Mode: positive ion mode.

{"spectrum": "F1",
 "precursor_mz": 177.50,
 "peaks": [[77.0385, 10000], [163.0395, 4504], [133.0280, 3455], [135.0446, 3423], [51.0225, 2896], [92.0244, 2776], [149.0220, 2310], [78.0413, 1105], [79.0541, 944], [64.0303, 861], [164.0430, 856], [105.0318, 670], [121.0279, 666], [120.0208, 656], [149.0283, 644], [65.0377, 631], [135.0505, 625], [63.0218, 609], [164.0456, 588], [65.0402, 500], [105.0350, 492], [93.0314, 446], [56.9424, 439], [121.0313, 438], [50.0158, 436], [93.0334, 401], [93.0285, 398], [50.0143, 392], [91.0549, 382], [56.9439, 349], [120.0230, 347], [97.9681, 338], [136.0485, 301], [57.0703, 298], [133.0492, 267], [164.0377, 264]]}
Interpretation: No confident formula. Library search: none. Observed at 17.6 min.

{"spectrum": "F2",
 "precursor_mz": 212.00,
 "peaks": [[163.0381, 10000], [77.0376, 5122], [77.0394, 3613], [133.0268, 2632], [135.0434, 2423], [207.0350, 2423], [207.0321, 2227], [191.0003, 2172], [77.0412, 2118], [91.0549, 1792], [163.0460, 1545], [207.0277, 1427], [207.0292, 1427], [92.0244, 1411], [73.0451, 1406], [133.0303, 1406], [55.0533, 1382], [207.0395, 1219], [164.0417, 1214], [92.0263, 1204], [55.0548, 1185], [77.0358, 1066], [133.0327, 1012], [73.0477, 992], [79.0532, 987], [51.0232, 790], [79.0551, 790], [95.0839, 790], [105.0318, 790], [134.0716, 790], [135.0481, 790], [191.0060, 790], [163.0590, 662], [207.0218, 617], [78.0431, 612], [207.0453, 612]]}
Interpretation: Fragments with one fitting formula: 51.0232 C4H3+. No confident formula. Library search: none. Observed at 17.6 min.

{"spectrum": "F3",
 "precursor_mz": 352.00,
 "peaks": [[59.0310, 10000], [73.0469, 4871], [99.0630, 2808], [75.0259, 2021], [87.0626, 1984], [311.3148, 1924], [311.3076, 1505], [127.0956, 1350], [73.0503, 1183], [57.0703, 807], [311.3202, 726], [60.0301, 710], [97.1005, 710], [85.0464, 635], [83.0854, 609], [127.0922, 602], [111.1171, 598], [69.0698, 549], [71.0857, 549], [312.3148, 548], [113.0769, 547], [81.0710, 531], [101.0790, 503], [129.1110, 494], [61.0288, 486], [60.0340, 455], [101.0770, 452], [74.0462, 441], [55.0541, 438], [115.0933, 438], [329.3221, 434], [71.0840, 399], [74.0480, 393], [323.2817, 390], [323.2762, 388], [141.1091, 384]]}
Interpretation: Fragments with one fitting formula: 111.1171 C8H15+, 83.0854 C6H11+, 71.0857 C5H11+, 69.0698 C5H9+, 57.0703 C4H9+. No confident formula. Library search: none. Observed at 17.6 min.

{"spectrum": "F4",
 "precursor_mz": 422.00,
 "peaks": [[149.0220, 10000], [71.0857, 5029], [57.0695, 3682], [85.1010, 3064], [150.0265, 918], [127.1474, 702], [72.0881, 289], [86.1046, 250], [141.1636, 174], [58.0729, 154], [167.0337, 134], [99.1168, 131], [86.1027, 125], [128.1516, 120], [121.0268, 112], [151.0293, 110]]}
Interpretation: Fragments with one fitting formula: 85.1010 C6H13+, 71.0857 C5H11+, 57.0695 C4H9+. No confident formula. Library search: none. Observed at 17.6 min.

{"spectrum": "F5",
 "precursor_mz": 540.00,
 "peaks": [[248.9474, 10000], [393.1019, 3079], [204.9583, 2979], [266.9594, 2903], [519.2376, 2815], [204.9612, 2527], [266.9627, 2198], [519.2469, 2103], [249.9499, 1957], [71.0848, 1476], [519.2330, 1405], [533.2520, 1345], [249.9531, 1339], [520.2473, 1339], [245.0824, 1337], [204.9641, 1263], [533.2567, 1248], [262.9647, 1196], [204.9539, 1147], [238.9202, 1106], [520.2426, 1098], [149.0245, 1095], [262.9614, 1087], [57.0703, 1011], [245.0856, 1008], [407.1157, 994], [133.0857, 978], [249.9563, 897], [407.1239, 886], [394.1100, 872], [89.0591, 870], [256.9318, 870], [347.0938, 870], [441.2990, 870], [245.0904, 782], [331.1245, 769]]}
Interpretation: Fragments with one fitting formula: 133.0857 C6H13O3+, 57.0703 C4H9+. No confident formula. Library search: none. Observed at 17.6 min.

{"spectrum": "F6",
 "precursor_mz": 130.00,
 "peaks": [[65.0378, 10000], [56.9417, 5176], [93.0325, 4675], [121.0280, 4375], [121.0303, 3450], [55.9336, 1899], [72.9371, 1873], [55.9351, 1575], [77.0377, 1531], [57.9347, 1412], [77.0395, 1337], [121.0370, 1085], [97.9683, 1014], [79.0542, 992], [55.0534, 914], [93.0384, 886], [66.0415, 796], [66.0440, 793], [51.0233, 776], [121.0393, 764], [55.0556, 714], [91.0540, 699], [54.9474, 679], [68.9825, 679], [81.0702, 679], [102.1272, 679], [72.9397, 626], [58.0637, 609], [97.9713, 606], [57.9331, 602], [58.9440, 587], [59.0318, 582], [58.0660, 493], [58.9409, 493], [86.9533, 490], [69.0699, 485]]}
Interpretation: No confident formula. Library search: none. Observed at 17.7 min.

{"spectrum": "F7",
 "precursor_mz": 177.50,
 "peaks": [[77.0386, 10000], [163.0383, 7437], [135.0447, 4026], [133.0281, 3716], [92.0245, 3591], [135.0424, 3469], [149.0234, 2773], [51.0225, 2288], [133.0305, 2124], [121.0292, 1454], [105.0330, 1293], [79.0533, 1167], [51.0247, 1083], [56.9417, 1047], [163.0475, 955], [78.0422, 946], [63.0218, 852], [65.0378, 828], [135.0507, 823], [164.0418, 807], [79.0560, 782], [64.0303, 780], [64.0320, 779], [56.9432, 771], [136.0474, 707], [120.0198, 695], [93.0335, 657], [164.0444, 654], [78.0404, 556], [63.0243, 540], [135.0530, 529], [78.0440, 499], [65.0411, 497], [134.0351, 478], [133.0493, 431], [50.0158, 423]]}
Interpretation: No confident formula. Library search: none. Observed at 17.7 min.

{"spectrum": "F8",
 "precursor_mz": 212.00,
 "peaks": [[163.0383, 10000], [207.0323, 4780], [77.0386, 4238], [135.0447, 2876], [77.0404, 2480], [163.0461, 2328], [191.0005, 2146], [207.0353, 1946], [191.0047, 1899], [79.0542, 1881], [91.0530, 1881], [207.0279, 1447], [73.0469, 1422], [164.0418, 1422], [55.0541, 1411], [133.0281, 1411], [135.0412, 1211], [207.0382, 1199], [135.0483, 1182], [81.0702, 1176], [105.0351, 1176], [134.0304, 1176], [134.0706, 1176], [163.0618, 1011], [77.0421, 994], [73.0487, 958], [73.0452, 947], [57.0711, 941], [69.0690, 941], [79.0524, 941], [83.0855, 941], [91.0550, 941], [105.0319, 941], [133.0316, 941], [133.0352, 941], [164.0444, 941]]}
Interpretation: Fragments with one fitting formula: 77.0386 C6H5+. No confident formula. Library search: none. Observed at 17.7 min.

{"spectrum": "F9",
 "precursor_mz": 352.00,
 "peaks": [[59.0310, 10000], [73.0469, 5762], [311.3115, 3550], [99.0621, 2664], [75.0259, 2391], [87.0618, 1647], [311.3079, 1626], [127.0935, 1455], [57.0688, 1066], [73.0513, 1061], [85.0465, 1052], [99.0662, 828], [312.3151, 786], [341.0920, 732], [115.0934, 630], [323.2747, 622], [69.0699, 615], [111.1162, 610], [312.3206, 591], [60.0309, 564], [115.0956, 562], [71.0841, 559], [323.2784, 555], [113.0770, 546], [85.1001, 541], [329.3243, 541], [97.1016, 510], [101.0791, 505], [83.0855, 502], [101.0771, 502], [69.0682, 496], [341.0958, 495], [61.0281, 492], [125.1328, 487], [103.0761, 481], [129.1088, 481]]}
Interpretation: Fragments with one fitting formula: 99.0662 C3H7N4+, 97.1016 C7H13+, 83.0855 C6H11+, 69.0699 C5H9+. No confident formula. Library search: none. Observed at 17.7 min.

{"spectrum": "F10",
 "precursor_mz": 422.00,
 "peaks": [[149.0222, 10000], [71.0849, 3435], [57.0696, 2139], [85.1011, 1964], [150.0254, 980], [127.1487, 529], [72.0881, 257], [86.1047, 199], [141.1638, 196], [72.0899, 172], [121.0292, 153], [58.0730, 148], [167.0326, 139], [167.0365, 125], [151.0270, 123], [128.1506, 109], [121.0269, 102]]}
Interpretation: Fragments with one fitting formula: 127.1487 C9H19+, 85.1011 C6H13+, 57.0696 C4H9+. No confident formula. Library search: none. Observed at 17.7 min.

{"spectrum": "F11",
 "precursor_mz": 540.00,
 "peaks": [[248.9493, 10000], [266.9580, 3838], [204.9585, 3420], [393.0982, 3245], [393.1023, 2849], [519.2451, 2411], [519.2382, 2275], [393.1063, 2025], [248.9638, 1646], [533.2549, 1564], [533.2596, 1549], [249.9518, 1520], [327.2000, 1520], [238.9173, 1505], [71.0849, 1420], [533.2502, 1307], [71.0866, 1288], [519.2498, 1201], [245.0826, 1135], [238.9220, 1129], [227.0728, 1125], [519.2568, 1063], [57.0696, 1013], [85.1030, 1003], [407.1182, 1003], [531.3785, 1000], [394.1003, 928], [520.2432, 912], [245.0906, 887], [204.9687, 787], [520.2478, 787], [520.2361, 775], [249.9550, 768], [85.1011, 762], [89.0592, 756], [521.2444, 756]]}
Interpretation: Fragments with one fitting formula: 85.1011 C6H13+, 57.0696 C4H9+. No confident formula. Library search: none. Observed at 17.7 min.

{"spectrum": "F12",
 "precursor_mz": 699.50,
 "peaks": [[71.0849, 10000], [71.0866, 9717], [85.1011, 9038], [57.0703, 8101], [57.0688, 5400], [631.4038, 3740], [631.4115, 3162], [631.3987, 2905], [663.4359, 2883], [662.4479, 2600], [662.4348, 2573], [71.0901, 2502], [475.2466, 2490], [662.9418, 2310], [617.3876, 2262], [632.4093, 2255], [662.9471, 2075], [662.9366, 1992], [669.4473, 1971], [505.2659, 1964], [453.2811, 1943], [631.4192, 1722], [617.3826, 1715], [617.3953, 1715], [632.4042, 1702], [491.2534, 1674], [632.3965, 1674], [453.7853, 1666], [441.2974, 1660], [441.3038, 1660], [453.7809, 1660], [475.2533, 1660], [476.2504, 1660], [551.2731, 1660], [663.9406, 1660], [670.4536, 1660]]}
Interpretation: Fragments with one fitting formula: 85.1011 C6H13+, 57.0703 C4H9+. No confident formula. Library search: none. Observed at 17.7 min.

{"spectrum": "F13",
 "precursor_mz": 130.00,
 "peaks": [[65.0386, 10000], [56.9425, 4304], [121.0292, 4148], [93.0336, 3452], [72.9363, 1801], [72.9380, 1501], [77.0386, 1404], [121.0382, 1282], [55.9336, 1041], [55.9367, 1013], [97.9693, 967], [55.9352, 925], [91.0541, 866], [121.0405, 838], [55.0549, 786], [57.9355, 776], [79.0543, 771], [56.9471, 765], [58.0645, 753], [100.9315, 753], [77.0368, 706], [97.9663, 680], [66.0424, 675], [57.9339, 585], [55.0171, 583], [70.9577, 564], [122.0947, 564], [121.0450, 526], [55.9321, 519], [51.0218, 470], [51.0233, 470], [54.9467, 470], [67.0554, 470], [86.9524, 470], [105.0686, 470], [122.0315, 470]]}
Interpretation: No confident formula. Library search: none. Observed at 17.7 min.

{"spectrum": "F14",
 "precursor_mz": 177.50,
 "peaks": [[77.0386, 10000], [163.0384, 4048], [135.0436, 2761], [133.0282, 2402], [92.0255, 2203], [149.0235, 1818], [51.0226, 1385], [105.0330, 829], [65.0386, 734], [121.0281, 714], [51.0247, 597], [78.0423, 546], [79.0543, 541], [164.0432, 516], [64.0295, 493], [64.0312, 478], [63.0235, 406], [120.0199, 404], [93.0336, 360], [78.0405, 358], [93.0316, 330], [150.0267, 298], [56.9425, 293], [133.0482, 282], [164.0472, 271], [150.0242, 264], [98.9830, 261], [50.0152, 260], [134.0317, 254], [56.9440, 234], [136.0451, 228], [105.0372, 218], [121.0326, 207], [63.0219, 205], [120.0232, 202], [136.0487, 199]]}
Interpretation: No confident formula. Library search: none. Observed at 17.7 min.

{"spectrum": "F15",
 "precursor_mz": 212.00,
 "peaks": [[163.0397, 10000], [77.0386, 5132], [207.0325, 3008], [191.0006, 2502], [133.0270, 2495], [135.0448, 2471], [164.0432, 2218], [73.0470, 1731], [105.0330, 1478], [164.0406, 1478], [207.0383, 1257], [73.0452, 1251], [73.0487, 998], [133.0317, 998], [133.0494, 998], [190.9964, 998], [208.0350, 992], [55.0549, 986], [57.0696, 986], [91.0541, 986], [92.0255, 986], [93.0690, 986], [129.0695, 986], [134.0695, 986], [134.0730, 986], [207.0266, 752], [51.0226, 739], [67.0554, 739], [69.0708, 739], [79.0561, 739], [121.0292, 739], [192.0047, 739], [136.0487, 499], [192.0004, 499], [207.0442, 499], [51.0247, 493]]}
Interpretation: Fragments with one fitting formula: 77.0386 C6H5+, 51.0226 C4H3+. No confident formula. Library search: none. Observed at 17.7 min.

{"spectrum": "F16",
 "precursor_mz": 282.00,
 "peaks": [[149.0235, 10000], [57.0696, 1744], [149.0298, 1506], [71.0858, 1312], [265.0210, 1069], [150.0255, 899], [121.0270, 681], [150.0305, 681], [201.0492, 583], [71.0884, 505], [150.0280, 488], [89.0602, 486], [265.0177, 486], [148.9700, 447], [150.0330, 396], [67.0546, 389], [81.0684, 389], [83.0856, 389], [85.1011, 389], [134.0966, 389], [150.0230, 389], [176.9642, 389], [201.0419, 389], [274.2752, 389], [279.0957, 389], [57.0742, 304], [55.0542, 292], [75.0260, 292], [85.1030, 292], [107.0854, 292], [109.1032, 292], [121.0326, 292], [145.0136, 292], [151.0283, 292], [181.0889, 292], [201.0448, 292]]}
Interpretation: Fragments with one fitting formula: 71.0858 C5H11+, 57.0696 C4H9+. No confident formula. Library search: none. Observed at 17.7 min.

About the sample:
Run type: blank
Method: in-house method, reversed-phase LC-HRMS
Repository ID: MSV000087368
